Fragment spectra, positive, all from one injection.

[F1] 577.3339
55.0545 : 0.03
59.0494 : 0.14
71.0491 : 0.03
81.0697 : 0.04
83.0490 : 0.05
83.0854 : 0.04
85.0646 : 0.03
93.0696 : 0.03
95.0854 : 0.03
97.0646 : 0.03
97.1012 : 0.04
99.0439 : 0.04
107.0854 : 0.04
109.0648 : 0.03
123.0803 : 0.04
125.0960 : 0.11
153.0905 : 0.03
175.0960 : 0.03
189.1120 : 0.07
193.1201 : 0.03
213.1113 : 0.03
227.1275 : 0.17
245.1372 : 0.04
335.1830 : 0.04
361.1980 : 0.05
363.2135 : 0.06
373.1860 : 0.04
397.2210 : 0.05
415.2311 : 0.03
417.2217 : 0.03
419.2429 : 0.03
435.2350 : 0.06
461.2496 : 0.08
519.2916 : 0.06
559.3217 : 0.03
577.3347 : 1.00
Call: Best ion formula, uncertain: C30H50NaO9+. (p = 0.56). Elutes at 5.3 min.
Assigned peaks: 55.0545 C4H7+; 59.0494 C3H7O+; 71.0491 C4H7O+; 81.0697 C6H9+; 83.0490 C5H7O+; 83.0854 C6H11+; 85.0646 C5H9O+; 93.0696 C7H9+; 95.0854 C7H11+; 97.0646 C6H9O+; 97.1012 C7H13+; 99.0439 C5H7O2+; 107.0854 C8H11+; 109.0648 C7H9O+; 123.0803 C8H11O+; 125.0960 C8H13O+; 153.0905 C9H13O2+; 175.0960 C8H15O4+; 189.1120 C9H17O4+; 193.1201 C10H18NaO2+; 213.1113 C11H17O4+; 227.1275 C12H19O4+; 245.1372 C12H21O5+; 335.1830 C17H28NaO5+; 361.1980 C19H30NaO5+; 363.2135 C19H32NaO5+; 373.1860 C18H29O8+; 397.2210 C21H33O7+; 415.2311 C21H35O8+; 419.2429 C24H35O6+; 435.2350 C22H36NaO7+; 461.2496 C24H38NaO7+; 519.2916 C27H44NaO8+; 577.3347 precursor

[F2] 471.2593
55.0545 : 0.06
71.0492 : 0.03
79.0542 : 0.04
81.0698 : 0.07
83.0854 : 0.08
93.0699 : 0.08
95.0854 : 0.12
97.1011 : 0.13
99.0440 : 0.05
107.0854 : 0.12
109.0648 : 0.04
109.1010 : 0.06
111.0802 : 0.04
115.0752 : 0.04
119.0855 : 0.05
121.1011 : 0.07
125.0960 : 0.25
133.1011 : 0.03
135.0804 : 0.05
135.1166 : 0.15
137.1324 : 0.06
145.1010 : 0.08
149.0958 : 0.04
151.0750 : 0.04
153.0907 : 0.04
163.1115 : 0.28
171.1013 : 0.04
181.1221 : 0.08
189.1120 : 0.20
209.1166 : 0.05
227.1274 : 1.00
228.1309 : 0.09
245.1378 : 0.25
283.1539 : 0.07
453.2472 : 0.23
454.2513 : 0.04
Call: Ion C24H39O9+, likely [M+H]+ of C24H38O9; structure open. (p = 0.83). Elutes at 5.3 min.
Assigned peaks: 55.0545 C4H7+; 79.0542 C6H7+; 81.0698 C6H9+; 83.0854 C6H11+; 93.0699 C7H9+; 95.0854 C7H11+; 97.1011 C7H13+; 99.0440 C5H7O2+; 107.0854 C8H11+; 109.1010 C8H13+; 115.0752 C6H11O2+; 119.0855 C9H11+; 121.1011 C9H13+; 125.0960 C8H13O+; 135.0804 C9H11O+; 135.1166 C10H15+; 137.1324 C10H17+; 145.1010 C11H13+; 151.0750 C9H11O2+; 153.0907 C9H13O2+; 163.1115 C11H15O+; 171.1013 C9H15O3+; 181.1221 C11H17O2+; 189.1120 C9H17O4+; 209.1166 C12H17O3+; 227.1274 C12H19O4+; 245.1378 C12H21O5+; 283.1539 C15H23O5+; 453.2472 C24H37O8+

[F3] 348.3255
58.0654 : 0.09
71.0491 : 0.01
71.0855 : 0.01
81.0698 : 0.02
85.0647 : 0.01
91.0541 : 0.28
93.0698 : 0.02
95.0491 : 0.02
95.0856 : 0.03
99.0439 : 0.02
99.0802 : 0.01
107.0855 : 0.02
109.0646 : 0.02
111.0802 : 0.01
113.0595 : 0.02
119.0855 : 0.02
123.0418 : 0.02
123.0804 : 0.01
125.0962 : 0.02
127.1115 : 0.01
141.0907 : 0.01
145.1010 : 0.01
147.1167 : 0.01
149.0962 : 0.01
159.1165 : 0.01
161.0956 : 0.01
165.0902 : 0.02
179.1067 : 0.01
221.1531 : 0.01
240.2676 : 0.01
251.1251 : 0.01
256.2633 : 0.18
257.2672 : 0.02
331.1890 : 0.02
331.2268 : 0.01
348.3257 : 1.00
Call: Ion C23H42NO+, likely [M]+ of C23H42NO; structure open. Likely class: Benzene and substituted derivatives. (p = 0.75). Elutes at 5.3 min.
Assigned peaks: 58.0654 C3H8N+; 71.0491 C4H7O+; 71.0855 C5H11+; 81.0698 C6H9+; 91.0541 C7H7+; 93.0698 C7H9+; 95.0491 C6H7O+; 95.0856 C7H11+; 107.0855 C8H11+; 109.0646 C7H9O+; 119.0855 C9H11+; 123.0804 C8H11O+; 125.0962 C8H13O+; 147.1167 C11H15+; 149.0962 C10H13O+; 240.2676 C16H34N+; 256.2633 C16H34NO+; 348.3257 precursor

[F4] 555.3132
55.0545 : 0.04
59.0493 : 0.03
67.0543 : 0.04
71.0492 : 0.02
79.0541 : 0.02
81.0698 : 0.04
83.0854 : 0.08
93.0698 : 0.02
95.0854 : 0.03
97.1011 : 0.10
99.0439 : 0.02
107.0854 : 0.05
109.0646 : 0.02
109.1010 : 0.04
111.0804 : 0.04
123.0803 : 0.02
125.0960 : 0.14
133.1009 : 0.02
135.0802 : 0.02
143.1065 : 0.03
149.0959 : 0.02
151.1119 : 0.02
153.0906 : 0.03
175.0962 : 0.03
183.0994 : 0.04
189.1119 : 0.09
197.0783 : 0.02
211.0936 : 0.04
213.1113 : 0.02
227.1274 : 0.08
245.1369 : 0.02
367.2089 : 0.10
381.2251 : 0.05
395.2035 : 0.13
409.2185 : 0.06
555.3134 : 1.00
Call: Best ion formula, uncertain: C27H48NaO10+. Elutes at 5.4 min.
Assigned peaks: 55.0545 C4H7+; 59.0493 C3H7O+; 67.0543 C5H7+; 71.0492 C4H7O+; 79.0541 C6H7+; 81.0698 C6H9+; 83.0854 C6H11+; 93.0698 C7H9+; 95.0854 C7H11+; 97.1011 C7H13+; 99.0439 C5H7O2+; 107.0854 C8H11+; 109.0646 C7H9O+; 109.1010 C8H13+; 111.0804 C7H11O+; 123.0803 C8H11O+; 125.0960 C8H13O+; 133.1009 C10H13+; 135.0802 C9H11O+; 143.1065 C8H15O2+; 149.0959 C10H13O+; 151.1119 C10H15O+; 153.0906 C9H13O2+; 175.0962 C8H15O4+; 183.0994 C8H16NaO3+; 189.1119 C9H17O4+; 197.0783 C8H14NaO4+; 211.0936 C9H16NaO4+; 213.1113 C11H17O4+; 227.1274 C12H19O4+; 367.2089 C18H32NaO6+; 381.2251 C19H34NaO6+; 395.2035 C19H32NaO7+; 409.2185 C20H34NaO7+; 555.3134 precursor

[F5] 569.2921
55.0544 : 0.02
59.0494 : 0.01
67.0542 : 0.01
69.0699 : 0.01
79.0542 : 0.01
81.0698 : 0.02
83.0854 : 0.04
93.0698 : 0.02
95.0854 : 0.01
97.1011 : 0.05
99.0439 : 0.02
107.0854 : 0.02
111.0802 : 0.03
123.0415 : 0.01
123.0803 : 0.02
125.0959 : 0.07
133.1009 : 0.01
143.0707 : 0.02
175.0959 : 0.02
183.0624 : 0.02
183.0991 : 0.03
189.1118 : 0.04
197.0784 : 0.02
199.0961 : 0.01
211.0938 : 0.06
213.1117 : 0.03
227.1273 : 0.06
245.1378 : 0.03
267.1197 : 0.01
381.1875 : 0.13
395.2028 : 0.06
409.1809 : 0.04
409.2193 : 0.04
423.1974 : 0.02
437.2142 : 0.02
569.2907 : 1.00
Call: Best ion formula, uncertain: C27H46NaO11+. (p = 0.64). Elutes at 5.3 min.
Assigned peaks: 55.0544 C4H7+; 59.0494 C3H7O+; 67.0542 C5H7+; 69.0699 C5H9+; 79.0542 C6H7+; 81.0698 C6H9+; 83.0854 C6H11+; 93.0698 C7H9+; 95.0854 C7H11+; 97.1011 C7H13+; 99.0439 C5H7O2+; 107.0854 C8H11+; 111.0802 C7H11O+; 123.0415 C5H8NaO2+; 123.0803 C8H11O+; 125.0959 C8H13O+; 133.1009 C10H13+; 143.0707 C7H11O3+; 175.0959 C8H15O4+; 183.0624 C7H12NaO4+; 183.0991 C8H16NaO3+; 189.1118 C9H17O4+; 197.0784 C8H14NaO4+; 199.0961 C10H15O4+; 211.0938 C9H16NaO4+; 213.1117 C11H17O4+; 227.1273 C12H19O4+; 245.1378 C12H21O5+; 267.1197 C12H20NaO5+; 381.1875 C18H30NaO7+; 395.2028 C19H32NaO7+; 409.2193 C20H34NaO7+; 423.1974 C20H32NaO8+; 437.2142 C21H34NaO8+; 569.2907 precursor

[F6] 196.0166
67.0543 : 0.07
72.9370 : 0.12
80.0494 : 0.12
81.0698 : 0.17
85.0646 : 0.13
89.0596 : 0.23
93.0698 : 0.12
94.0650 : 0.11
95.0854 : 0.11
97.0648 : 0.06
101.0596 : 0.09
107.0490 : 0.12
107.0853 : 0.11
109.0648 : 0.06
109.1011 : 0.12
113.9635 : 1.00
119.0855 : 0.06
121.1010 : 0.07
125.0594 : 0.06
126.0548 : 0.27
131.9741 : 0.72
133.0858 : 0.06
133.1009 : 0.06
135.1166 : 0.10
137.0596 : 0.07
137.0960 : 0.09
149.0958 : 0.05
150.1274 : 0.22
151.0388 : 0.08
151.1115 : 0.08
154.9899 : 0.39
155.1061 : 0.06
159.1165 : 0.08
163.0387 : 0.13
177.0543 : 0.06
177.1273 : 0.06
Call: Likely iron adduct ion: FeC6H10N3O+. A better scan would help confirm this. (p = 0.72). Elutes at 5.3 min.

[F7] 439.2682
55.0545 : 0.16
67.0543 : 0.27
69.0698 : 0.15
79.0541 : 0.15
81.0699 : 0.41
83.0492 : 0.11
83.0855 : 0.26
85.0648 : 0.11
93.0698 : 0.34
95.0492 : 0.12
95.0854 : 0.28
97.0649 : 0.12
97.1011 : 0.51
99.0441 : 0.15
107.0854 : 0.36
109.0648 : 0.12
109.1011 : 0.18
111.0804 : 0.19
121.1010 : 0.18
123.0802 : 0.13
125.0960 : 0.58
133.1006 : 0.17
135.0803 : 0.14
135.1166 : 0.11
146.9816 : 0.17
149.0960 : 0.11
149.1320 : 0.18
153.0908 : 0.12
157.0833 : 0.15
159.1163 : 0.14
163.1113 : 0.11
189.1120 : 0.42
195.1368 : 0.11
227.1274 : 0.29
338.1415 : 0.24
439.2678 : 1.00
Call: Best ion formula, uncertain: C24H39O7+. (p = 0.74). Elutes at 5.4 min.
Assigned peaks: 55.0545 C4H7+; 67.0543 C5H7+; 69.0698 C5H9+; 79.0541 C6H7+; 81.0699 C6H9+; 83.0492 C5H7O+; 83.0855 C6H11+; 85.0648 C5H9O+; 93.0698 C7H9+; 95.0492 C6H7O+; 95.0854 C7H11+; 97.0649 C6H9O+; 97.1011 C7H13+; 99.0441 C5H7O2+; 107.0854 C8H11+; 109.0648 C7H9O+; 109.1011 C8H13+; 111.0804 C7H11O+; 121.1010 C9H13+; 123.0802 C8H11O+; 125.0960 C8H13O+; 133.1006 C10H13+; 135.0803 C9H11O+; 135.1166 C10H15+; 149.0960 C10H13O+; 149.1320 C11H17+; 153.0908 C9H13O2+; 159.1163 C12H15+; 163.1113 C11H15O+; 189.1120 C9H17O4+; 195.1368 C12H19O2+; 227.1274 C12H19O4+; 439.2678 precursor

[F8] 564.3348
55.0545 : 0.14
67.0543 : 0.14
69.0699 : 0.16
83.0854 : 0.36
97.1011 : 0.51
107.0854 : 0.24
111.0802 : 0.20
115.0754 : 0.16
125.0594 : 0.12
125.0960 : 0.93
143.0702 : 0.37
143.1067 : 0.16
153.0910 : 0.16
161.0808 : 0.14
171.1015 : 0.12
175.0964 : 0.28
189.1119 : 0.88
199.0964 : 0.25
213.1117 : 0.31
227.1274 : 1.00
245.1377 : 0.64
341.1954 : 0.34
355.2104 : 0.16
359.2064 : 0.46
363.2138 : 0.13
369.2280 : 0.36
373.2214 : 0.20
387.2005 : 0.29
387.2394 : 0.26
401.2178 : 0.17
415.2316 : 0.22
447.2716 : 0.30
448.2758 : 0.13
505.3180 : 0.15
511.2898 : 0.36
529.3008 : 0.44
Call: Best ion formula, uncertain: C27H50NO11+. Elutes at 5.3 min.
Assigned peaks: 55.0545 C4H7+; 67.0543 C5H7+; 69.0699 C5H9+; 83.0854 C6H11+; 97.1011 C7H13+; 107.0854 C8H11+; 111.0802 C7H11O+; 115.0754 C6H11O2+; 125.0594 C7H9O2+; 125.0960 C8H13O+; 143.0702 C7H11O3+; 143.1067 C8H15O2+; 153.0910 C9H13O2+; 161.0808 C7H13O4+; 171.1015 C9H15O3+; 175.0964 C8H15O4+; 189.1119 C9H17O4+; 199.0964 C10H15O4+; 213.1117 C11H17O4+; 227.1274 C12H19O4+; 245.1377 C12H21O5+; 341.1954 C18H29O6+; 355.2104 C19H31O6+; 359.2064 C18H31O7+; 373.2214 C19H33O7+; 387.2005 C19H31O8+; 415.2316 C21H35O8+; 511.2898 C27H43O9+; 529.3008 C27H45O10+

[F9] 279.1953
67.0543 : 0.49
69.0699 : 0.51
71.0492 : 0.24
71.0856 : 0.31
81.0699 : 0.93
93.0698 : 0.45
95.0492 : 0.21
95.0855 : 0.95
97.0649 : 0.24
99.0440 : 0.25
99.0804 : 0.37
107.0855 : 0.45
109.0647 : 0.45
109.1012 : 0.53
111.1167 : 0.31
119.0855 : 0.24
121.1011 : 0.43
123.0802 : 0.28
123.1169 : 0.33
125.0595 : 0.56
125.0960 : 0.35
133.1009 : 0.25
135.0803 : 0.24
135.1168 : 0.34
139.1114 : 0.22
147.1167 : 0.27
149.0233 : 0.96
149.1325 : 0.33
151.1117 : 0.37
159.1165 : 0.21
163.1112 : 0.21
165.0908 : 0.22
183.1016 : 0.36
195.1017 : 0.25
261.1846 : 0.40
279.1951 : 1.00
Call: Ion C17H27O3+, likely [M+H]+ of C17H26O3; structure open. (p = 0.75). Elutes at 5.3 min.
Assigned peaks: 67.0543 C5H7+; 69.0699 C5H9+; 71.0492 C4H7O+; 71.0856 C5H11+; 81.0699 C6H9+; 93.0698 C7H9+; 95.0492 C6H7O+; 95.0855 C7H11+; 97.0649 C6H9O+; 99.0440 C5H7O2+; 99.0804 C6H11O+; 107.0855 C8H11+; 109.0647 C7H9O+; 109.1012 C8H13+; 111.1167 C8H15+; 119.0855 C9H11+; 121.1011 C9H13+; 123.0802 C8H11O+; 123.1169 C9H15+; 125.0595 C7H9O2+; 125.0960 C8H13O+; 133.1009 C10H13+; 135.0803 C9H11O+; 135.1168 C10H15+; 139.1114 C9H15O+; 147.1167 C11H15+; 149.1325 C11H17+; 151.1117 C10H15O+; 159.1165 C12H15+; 163.1112 C11H15O+; 165.0908 C10H13O2+; 183.1016 C10H15O3+; 195.1017 C11H15O3+; 261.1846 C17H25O2+; 279.1951 precursor

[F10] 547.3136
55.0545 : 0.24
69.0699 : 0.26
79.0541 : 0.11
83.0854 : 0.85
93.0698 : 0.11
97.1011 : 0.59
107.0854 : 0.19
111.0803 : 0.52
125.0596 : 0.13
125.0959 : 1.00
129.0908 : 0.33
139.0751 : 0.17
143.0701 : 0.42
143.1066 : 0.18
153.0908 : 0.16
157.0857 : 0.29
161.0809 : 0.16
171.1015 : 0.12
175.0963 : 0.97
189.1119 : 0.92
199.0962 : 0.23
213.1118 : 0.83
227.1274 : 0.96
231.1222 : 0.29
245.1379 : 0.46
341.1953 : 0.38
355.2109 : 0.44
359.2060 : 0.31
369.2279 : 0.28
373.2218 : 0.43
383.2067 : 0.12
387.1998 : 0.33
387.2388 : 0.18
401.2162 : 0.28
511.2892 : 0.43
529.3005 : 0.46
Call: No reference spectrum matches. Candidate ion formulas, none certain: C31H44N2NaO5+ (score 0.13, explains 87%); C28H43N4O7+ (score 0.08, explains 96%). Fragments with one fitting formula: 171.1015 C9H15O3+, 161.0809 C7H13O4+, 157.0857 C8H13O3+, 153.0908 C9H13O2+, 143.1066 C8H15O2+, 143.0701 C7H11O3+, 139.0751 C8H11O2+, 129.0908 C7H13O2+, 125.0959 C8H13O+, 125.0596 C7H9O2+, 111.0803 C7H11O+, 107.0854 C8H11+, 97.1011 C7H13+, 93.0698 C7H9+, 83.0854 C6H11+, 79.0541 C6H7+, 69.0699 C5H9+, 55.0545 C4H7+. Elutes at 5.3 min.

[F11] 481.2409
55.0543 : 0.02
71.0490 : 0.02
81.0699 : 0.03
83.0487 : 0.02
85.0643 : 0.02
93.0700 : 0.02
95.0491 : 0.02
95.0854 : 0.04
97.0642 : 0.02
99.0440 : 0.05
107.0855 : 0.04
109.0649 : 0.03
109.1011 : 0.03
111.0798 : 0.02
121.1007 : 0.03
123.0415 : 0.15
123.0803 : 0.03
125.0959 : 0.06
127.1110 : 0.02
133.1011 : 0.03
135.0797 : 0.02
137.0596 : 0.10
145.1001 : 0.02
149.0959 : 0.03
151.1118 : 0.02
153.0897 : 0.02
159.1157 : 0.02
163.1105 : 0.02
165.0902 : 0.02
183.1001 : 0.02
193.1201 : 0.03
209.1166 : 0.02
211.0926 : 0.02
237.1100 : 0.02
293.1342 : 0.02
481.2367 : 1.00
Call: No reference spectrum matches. Candidate ion formulas, none certain: C23H38NaO9+ (score 0.14, explains 96%). Fragments with one fitting formula: 151.1118 C10H15O+, 149.0959 C10H13O+, 137.0596 C8H9O2+, 133.1011 C10H13+, 125.0959 C8H13O+, 123.0803 C8H11O+, 121.1007 C9H13+, 109.1011 C8H13+, 109.0649 C7H9O+, 107.0855 C8H11+, 99.0440 C5H7O2+, 97.0642 C6H9O+, 95.0854 C7H11+, 95.0491 C6H7O+, 93.0700 C7H9+, 85.0643 C5H9O+, 83.0487 C5H7O+, 81.0699 C6H9+, 71.0490 C4H7O+, 55.0543 C4H7+. Elutes at 5.2 min.

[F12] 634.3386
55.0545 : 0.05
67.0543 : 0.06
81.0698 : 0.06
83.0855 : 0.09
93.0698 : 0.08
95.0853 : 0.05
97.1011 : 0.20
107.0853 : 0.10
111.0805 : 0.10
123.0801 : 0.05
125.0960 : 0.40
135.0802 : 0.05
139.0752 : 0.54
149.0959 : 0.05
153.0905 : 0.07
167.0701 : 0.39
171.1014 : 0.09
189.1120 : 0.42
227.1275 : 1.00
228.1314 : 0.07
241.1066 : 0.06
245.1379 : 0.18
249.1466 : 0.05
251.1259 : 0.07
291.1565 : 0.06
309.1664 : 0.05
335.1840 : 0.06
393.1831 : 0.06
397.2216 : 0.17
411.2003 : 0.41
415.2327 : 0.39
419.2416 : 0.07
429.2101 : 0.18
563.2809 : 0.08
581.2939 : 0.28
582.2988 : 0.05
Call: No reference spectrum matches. Candidate ion formulas, none certain: C34H52NO8S+ (score 0.13, explains 97%). Fragments with one fitting formula: 171.1014 C9H15O3+, 167.0701 C9H11O3+, 149.0959 C10H13O+, 139.0752 C8H11O2+, 135.0802 C9H11O+, 125.0960 C8H13O+, 123.0801 C8H11O+, 111.0805 C7H11O+, 107.0853 C8H11+, 97.1011 C7H13+, 95.0853 C7H11+, 93.0698 C7H9+, 83.0855 C6H11+, 81.0698 C6H9+, 67.0543 C5H7+, 55.0545 C4H7+. Elutes at 5.3 min.

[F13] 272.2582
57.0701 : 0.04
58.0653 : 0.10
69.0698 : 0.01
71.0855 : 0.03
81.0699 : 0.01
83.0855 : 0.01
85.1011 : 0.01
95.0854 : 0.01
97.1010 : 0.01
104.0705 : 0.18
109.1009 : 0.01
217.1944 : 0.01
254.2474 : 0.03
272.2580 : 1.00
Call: Likely 2-(Dodecyldimethylammonio)acetate, CCCCCCCCCCCC[N+](C)(C)CC(=O)[O-] or a close isomer (C16H33NO2, [M+H]+). (p = 0.81). Elutes at 5.4 min.
Ranked candidates for C16H33NO2 [M+H]+: 2-(Dodecyldimethylammonio)acetate, CCCCCCCCCCCC[N+](C)(C)CC(=O)[O-] 0.81; not listed 0.19
Assigned peaks: 57.0701 C4H9+; 58.0653 C3H8N+; 69.0698 C5H9+; 71.0855 C5H11+; 81.0699 C6H9+; 83.0855 C6H11+; 85.1011 C6H13+; 95.0854 C7H11+; 104.0705 C4H10NO2+; 254.2474 C16H32NO+; 272.2580 precursor

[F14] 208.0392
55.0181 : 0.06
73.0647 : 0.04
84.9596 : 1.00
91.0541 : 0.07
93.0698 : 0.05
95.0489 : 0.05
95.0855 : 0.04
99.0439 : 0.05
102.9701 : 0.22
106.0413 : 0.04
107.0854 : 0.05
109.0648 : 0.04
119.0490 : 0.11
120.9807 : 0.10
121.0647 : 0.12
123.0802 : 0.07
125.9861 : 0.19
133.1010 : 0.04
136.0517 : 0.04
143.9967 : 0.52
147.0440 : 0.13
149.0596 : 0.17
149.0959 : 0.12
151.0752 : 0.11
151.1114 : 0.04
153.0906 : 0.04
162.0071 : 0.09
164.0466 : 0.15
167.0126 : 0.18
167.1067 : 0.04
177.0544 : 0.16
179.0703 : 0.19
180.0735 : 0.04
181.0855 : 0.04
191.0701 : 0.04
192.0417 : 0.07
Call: Likely calcium adduct ion: CaC7H10N3O2+. A better scan would help confirm this. (p = 0.79). Elutes at 5.3 min.

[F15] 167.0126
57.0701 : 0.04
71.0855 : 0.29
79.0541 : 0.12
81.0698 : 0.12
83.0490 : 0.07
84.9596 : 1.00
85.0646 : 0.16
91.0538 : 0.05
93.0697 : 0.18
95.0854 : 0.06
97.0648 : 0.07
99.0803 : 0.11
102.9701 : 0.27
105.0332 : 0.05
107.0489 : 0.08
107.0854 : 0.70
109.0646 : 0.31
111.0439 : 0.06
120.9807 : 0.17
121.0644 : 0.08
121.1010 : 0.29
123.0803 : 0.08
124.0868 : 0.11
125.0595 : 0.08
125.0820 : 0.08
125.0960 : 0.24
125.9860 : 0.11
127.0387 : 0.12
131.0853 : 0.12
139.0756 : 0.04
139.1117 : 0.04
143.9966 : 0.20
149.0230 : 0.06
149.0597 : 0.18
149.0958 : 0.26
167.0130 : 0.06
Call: Likely calcium adduct ion: CaC5H7N2O2+. A better scan would help confirm this. (p = 0.87). Elutes at 5.3 min.

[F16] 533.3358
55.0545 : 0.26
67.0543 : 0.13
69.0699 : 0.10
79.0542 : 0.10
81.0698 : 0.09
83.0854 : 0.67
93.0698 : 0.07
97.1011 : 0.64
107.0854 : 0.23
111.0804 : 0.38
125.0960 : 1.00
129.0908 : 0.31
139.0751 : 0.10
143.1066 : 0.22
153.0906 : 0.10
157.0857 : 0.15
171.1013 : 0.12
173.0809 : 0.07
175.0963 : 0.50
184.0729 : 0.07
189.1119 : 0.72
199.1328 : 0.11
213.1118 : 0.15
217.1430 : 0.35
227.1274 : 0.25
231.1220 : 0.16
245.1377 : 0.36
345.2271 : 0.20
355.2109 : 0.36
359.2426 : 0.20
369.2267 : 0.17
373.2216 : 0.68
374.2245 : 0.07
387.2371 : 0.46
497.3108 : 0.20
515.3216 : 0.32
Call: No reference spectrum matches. Candidate ion formulas, none certain: C26H50N2O7P+ (score 0.26, explains 92%). Fragments with one fitting formula: 173.0809 C8H13O4+, 171.1013 C9H15O3+, 157.0857 C8H13O3+, 143.1066 C8H15O2+, 139.0751 C8H11O2+, 129.0908 C7H13O2+, 125.0960 C8H13O+, 111.0804 C7H11O+, 107.0854 C8H11+, 97.1011 C7H13+, 93.0698 C7H9+, 83.0854 C6H11+, 81.0698 C6H9+, 79.0542 C6H7+, 69.0699 C5H9+, 67.0543 C5H7+, 55.0545 C4H7+. Elutes at 5.4 min.

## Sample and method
Source given for the study: built environment
Mass spectrometer: Q Exactive
Material: Tile(Stone) surface swab
Method: C18 positive ESI Q Exactive Plus
Setting: teaching building
Surface location: floor_by_exit
Extract: 50% ethanol
Dataset: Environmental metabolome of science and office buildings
